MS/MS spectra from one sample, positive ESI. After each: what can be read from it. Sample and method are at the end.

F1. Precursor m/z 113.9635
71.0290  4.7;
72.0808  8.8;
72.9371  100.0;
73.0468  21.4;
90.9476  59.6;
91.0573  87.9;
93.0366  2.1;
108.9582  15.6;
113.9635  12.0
Likely iron adduct ion: FeC2H4NO+. RT = 13.2 min

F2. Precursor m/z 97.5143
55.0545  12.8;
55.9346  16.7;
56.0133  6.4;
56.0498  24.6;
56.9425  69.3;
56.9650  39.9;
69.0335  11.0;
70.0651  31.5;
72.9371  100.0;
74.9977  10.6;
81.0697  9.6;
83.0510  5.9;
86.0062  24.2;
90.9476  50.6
Not annotated. RT = 13.2 min

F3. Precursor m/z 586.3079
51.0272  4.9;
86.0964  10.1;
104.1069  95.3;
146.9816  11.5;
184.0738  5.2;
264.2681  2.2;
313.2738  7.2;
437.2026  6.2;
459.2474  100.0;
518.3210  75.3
Low-mass fragments fit 104.1069 C5H14NO+, 86.0964 C5H12N+. RT = 13.2 min

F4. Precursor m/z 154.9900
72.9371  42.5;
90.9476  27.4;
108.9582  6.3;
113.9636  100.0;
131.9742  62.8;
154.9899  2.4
Likely inorganic or metal-containing ion. RT = 13.2 min

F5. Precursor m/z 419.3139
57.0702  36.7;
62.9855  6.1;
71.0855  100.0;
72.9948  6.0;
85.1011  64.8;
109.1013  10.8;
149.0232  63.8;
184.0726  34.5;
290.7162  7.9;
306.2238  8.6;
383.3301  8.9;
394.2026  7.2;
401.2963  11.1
Low-mass fragments fit 109.1013 C8H13+, 85.1011 C6H13+, 71.0855 C5H11+, 57.0702 C4H9+. Candidate ion formulas, none certain: C26H43O4+ (score 0.50, explains 68%). RT = 13.2 min

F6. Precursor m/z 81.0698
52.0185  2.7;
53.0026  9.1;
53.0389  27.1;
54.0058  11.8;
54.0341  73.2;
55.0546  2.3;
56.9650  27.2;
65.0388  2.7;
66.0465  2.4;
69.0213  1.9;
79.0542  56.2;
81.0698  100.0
Ion formula C6H9+; adduct and structure open. Possibly formed in the source. RT = 13.1 min

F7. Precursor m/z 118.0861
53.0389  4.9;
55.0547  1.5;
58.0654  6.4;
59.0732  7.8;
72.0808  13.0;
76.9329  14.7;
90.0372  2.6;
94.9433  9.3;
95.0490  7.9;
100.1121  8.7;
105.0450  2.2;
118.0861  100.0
Ion formula C5H12NO2+; adduct and structure open. RT = 13.1 min

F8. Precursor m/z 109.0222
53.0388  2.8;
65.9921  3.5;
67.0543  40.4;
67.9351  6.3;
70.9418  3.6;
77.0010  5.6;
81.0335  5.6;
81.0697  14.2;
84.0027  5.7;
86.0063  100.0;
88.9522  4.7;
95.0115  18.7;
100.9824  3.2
Not annotated. RT = 13.2 min

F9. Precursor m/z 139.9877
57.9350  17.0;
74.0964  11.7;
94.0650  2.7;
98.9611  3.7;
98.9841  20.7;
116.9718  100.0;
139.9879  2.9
Likely inorganic or metal-containing ion. RT = 13.2 min

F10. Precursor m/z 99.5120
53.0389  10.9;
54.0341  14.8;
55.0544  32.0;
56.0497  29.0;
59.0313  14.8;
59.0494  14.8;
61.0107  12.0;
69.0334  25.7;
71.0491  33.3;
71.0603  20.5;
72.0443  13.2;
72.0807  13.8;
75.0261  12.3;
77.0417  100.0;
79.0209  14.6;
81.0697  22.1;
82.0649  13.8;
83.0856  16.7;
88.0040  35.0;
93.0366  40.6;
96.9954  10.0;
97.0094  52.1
Not annotated. RT = 13.1 min

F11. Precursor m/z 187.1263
50.0689  4.6;
55.9798  4.7;
61.9614  5.1;
68.9488  4.7;
83.0856  24.4 (C6H11+ (piece *C1CCCCC1));
88.0214  100.0 (C3H6NS+ (loss of C6H13N));
121.1471  5.2;
187.1265  89.1 (precursor)
[M+H]+ of C9H18N2S, probably 3-cyclohexyl-1,1-dimethylthiourea, CN(C)C(=S)NC1CCCCC1. RT = 13.2 min.
Chance of each structure for C9H18N2S [M+H]+: 3-cyclohexyl-1,1-dimethylthiourea, CN(C)C(=S)NC1CCCCC1, p=74% | something else, p=26%

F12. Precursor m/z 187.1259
60.9171  4.2;
83.0854  20.2 (C6H11+ (piece *C1CCCCC1));
88.0215  100.0 (C3H6NS+ (loss of C6H13N));
145.1340  6.3;
159.1122  5.5;
181.9494  6.9;
187.1263  95.0 (precursor)
[M+H]+ of C9H18N2S, probably 3-cyclohexyl-1,1-dimethylthiourea, CN(C)C(=S)NC1CCCCC1. RT = 13.1 min.
Chance of each structure for C9H18N2S [M+H]+: 3-cyclohexyl-1,1-dimethylthiourea, CN(C)C(=S)NC1CCCCC1, p=75% | something else, p=25%

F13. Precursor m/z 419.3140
57.0702  45.2 (C4H9+);
71.0856  100.0 (C5H11+);
85.1010  45.5 (C6H13+);
149.0233  61.5 (C8H5O3+);
153.1919  6.8;
182.0775  7.5;
184.0737  19.3 (C9H12O4+•);
222.9093  6.7;
342.2186  6.6;
370.3213  6.6
Ion C26H43O4+, likely [M+H]+ of C26H42O4; structure open. Likely class: Benzene and substituted derivatives. RT = 13.1 min.
Chance of each structure for C26H42O4 [M+H]+: Diisononyl phthalate, CC(C)CCCCCCOC(=O)c1ccccc1C(=O)OCCCCCCC(C)C, p=30% | Bis(3,5,5-trimethylhexyl) phthalate, CC(CCOC(=O)c1ccccc1C(=O)OCCC(C)CC(C)(C)C)CC(C)(C)C, p=5% | bis(2,4-dimethylheptyl) benzene-1,2-dicarboxylate, CCCC(C)CC(C)COC(=O)c1ccccc1C(=O)OCC(C)CC(C)CCC, p=3% | something else, p=62%

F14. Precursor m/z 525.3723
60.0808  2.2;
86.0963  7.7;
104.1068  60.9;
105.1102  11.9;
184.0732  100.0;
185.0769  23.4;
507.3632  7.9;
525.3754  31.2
Ion formula C26H55NO7P+; adduct and structure open. Likely class: Glycerophospholipids. The selected precursor is its M+1 isotope peak. RT = 13.3 min

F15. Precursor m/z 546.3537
86.0966  14.1 (C5H12N+);
94.0234  2.2;
104.1069  99.8 (C5H14NO+);
128.1584  2.2;
146.9816  20.8 (C2H5NaO4P+);
150.1272  2.4;
184.0732  16.8;
341.3045  13.8 (C21H41O3+);
437.2061  3.6;
487.2801  100.0 (C23H45NaO7P+ (loss of C3H9N));
537.9188  2.0;
546.3541  28.5 (precursor)
Ion C26H54NNaO7P+, likely [M+Na]+ of C26H54NO7P; structure open. Likely class: Glycerophospholipids. RT = 13.2 min

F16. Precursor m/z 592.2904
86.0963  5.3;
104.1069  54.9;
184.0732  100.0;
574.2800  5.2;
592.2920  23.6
Candidate ion formulas, none certain: C34H42NO8+ (score 0.71, explains 95%); C29H47NNaO8S+ (score 0.22, explains 100%). The first would be C34H41NO8 as [M+H]+. Assuming C34H42NO8+: peaks explained: 574.2800 C34H40NO7+, 104.1069 C5H14NO+, 86.0963 C5H12N+. RT = 13.1 min

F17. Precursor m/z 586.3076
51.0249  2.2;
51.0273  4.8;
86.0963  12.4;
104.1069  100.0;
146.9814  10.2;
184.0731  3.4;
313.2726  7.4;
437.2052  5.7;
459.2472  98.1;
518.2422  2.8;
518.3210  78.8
Low-mass fragments fit 104.1069 C5H14NO+, 86.0963 C5H12N+. RT = 13.1 min

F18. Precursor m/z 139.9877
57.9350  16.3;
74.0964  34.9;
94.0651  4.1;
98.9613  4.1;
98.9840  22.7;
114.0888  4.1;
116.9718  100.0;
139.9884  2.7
Likely inorganic or metal-containing ion. RT = 13.1 min

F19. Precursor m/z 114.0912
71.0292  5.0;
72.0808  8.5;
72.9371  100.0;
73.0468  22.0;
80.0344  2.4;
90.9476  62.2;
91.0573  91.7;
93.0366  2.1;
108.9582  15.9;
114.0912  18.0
Ion formula C6H12NO+; adduct and structure open. This ion alone may not settle the call. Much of the strong signal is not assigned to this ion. RT = 13.2 min

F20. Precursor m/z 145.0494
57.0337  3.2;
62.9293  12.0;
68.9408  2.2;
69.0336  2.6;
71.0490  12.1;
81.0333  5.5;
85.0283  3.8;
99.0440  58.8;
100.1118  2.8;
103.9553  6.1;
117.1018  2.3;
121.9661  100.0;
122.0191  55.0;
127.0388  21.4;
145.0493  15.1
Ion formula C6H9O4+; adduct and structure open. Possibly formed in the source. Much of the strong signal is not assigned to this ion. RT = 13.1 min

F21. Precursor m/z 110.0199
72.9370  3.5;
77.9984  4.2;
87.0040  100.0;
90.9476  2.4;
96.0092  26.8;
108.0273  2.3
Likely magnesium adduct ion: MgC2H4N3O+. RT = 13.3 min

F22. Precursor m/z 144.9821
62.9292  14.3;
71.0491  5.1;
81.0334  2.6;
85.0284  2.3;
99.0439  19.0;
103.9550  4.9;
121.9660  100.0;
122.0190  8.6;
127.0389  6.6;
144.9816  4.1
Likely inorganic or metal-containing ion. This scan alone may not settle the call. RT = 13.2 min

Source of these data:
Species: Homo sapiens
This injection: material: saliva; method: LC-MS/MS positive, data-dependent MS2 setting IE0
Study: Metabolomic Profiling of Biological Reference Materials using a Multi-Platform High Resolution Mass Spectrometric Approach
Keywords: Metabolomics, Biofluid
MassIVE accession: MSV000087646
